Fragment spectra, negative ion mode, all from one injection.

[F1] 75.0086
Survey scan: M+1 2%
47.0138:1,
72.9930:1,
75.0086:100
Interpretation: Composition C2H3O3-; not identified further. May be an in-source fragment. Retention 2.1 min. Energy setting: 30.

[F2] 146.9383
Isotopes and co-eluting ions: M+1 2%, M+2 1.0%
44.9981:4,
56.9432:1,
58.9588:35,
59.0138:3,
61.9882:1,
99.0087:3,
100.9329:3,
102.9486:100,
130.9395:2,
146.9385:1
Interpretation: Likely iron adduct ion: FeC2H3O4-. (p = 0.97). Retention 2.3 min. Energy setting: 30.

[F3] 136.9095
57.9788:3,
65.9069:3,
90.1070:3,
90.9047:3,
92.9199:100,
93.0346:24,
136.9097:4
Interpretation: Losses from the precursor: CO2 to 92.9199. Retention 2.4 min. Energy setting: 30.

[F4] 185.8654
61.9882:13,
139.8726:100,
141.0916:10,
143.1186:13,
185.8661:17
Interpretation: Likely inorganic or metal-containing ion. (p = 0.80). Retention 2.1 min. Energy setting: 30.

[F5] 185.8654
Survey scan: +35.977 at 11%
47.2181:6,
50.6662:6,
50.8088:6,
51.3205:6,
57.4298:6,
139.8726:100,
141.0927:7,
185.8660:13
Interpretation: Likely inorganic or metal-containing ion. (p = 0.80). Retention 2.3 min. Energy setting: 30.

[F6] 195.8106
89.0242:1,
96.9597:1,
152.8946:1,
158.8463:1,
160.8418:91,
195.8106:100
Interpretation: Likely inorganic or metal-containing ion. (p = 0.80). Retention 2.2 min. Energy setting: 30.

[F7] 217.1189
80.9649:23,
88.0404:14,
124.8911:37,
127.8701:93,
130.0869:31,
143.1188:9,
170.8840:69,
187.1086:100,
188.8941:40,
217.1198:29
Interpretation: [M-H]- of C9H18N2O4; a weak lead is Serylleucine, CC(C)CC(NC(=O)C(N)CO)C(=O)O or something close to it. Much of the strong signal is not assigned to this ion. The spectrum may be mixed. Retention 2.2 min. Energy setting: 30.

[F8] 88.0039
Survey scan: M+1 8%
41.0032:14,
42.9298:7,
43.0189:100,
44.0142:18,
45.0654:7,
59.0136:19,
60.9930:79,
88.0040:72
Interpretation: Losses from the precursor: HCN to 60.9930, CO2 to 44.0142. Retention 2.3 min. Energy setting: 30.

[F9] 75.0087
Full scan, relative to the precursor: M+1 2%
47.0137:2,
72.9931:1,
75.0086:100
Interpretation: Composition C2H3O3-; not identified further. May be an in-source fragment. (p = 0.95). Retention 2.2 min. Energy setting: 30.
Peak formulas, by exact mass: 47.0137: CH3O2- (loss of CO); 75.0086: precursor

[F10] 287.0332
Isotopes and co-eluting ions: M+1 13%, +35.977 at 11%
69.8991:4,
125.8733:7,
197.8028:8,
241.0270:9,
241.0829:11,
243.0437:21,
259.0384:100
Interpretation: Losses from the precursor: CO to 259.0384, CO2 to 243.0437. Candidate ion formulas, none certain: C10H11N2O6S- 0.20; C12H8N4O3P- 0.09. Retention 2.2 min. Energy setting: 30.

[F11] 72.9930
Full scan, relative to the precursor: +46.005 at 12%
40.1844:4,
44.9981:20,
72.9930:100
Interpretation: Composition C2HO3-; not identified further. This scan alone may not settle the call. (p = 0.98). Retention 2.3 min. Energy setting: 30.
Peak formulas, by exact mass: 44.9981: CHO2- (loss of CO); 72.9930: precursor
Chance of each structure for C2H2O3 [M-H]-: glyoxylate, O=CC(=O)O 19%; other 81%

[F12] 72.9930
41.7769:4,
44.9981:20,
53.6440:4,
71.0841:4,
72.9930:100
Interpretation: [M-H]- of C2H2O3; best candidate, uncertain: glyoxylate, O=CC(=O)O. (p = 0.56). Retention 2.1 min. Energy setting: 30.
Peak formulas, by exact mass: 44.9981: CHO2- (loss of CO); 72.9930: precursor
Chance of each structure for C2H2O3 [M-H]-: glyoxylate, O=CC(=O)O 56%; 2,4-dioxabicyclo[1.1.0]butan-1-ol, OC12OC1O2 9%; 3-hydroxyoxiran-2-one, O=C1OC1O 5%; dioxet-3-ol, Oc1coo1 5%; other 25%

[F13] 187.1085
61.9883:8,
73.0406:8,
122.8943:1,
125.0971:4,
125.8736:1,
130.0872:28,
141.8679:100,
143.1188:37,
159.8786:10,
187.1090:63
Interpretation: Composition C8H15N2O3-; not identified further. May be an in-source fragment. The spectrum may be mixed. Retention 2.2 min. Energy setting: 30.

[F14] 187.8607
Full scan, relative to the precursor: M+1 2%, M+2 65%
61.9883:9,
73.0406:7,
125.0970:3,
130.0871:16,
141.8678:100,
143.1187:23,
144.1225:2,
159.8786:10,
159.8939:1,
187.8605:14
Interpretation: Likely inorganic or metal-containing ion. (p = 0.80). Retention 2.2 min. Energy setting: 30.

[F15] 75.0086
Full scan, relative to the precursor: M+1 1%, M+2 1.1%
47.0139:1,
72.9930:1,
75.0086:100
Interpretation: Composition C2H3O3-; not identified further. May be an in-source fragment. Retention 2.2 min. Energy setting: 30.

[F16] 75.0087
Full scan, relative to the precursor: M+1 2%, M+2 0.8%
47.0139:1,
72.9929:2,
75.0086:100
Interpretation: Composition C2H3O3-; not identified further. May be an in-source fragment. Retention 2.3 min. Energy setting: 30.

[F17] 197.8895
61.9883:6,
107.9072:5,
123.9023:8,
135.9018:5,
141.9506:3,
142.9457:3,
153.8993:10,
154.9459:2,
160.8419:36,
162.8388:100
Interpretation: Likely inorganic or metal-containing ion. (p = 0.80) The spectrum may be mixed. Retention 2.1 min. Energy setting: 30.

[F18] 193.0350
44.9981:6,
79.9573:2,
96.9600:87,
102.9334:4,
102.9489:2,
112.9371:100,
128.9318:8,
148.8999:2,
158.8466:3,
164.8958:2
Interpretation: Tentative composition C6H9O7-. Much of the strong signal is not assigned to this ion. The spectrum may be mixed. Retention 2.4 min. Energy setting: 30.

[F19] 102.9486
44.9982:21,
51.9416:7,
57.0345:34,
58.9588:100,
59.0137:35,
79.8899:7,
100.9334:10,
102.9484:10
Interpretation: Losses from the precursor: CO2 to 58.9588. Retention 2.2 min. Energy setting: 30.

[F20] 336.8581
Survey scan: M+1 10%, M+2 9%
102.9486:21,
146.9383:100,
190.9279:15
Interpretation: Likely inorganic or metal-containing ion. (p = 0.80). Retention 2.4 min. Energy setting: 30.

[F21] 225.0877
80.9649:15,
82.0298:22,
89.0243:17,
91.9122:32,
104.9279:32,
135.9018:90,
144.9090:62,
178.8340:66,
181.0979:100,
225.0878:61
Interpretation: Ion C10H13N2O4-, likely [M-H]- of C10H14N2O4; structure open. Much of the strong signal is not assigned to this ion. The spectrum may be mixed. Retention 2.1 min. Energy setting: 30.

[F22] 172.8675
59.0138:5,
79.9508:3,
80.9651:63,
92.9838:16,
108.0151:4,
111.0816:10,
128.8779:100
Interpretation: Likely inorganic or metal-containing ion. This scan alone may not settle the call. (p = 0.78) The spectrum may be mixed. Retention 2.2 min. Energy setting: 30.

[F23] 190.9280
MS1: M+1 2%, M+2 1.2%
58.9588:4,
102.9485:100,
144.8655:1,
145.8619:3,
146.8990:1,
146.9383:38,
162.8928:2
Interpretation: Likely inorganic or metal-containing ion. (p = 0.80). Retention 2.2 min. Energy setting: 30.

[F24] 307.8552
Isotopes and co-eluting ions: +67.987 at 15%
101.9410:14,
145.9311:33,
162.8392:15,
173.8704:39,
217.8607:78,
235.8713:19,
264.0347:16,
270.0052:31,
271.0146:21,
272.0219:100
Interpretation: Likely inorganic or metal-containing ion. (p = 0.80). Retention 2.3 min. Energy setting: 30.

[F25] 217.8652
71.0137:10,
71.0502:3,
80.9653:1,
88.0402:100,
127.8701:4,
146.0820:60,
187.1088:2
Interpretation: Likely inorganic or metal-containing ion. This scan alone may not settle the call. (p = 0.78) The spectrum may be mixed. Retention 2.2 min. Energy setting: 30.

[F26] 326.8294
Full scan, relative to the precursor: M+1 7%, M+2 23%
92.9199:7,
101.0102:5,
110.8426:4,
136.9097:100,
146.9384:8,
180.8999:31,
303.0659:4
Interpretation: Likely inorganic or metal-containing ion. (p = 0.80). Retention 2.4 min. Energy setting: 30.

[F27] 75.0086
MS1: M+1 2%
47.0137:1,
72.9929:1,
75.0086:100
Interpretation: Composition C2H3O3-; not identified further. May be an in-source fragment. Retention 2.4 min. Energy setting: 30.

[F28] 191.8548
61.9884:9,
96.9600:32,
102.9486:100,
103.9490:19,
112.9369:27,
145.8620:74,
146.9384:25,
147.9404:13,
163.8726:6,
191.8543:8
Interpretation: Likely inorganic or metal-containing ion. (p = 0.80). Retention 2.1 min. Energy setting: 30.

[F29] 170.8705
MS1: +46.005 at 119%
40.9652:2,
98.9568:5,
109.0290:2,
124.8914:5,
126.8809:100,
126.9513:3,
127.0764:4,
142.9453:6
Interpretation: Likely inorganic or metal-containing ion. (p = 0.80). Retention 2.3 min. Energy setting: 30.

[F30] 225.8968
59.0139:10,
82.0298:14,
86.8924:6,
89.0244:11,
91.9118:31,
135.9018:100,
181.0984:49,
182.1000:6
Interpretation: Likely inorganic or metal-containing ion. This scan alone may not settle the call. (p = 0.78). Retention 2.1 min. Energy setting: 30.

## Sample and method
Source: Mus musculus
Instrument: Thermo Orbitrap Exploris 120
Treatment: sodium fluoride (gavage)
Extract: 80% methanol-water
Strain: C57BL/6J
Material: ileal contents
Time: 8 weeks
Dose: 12 mg/kg
Title: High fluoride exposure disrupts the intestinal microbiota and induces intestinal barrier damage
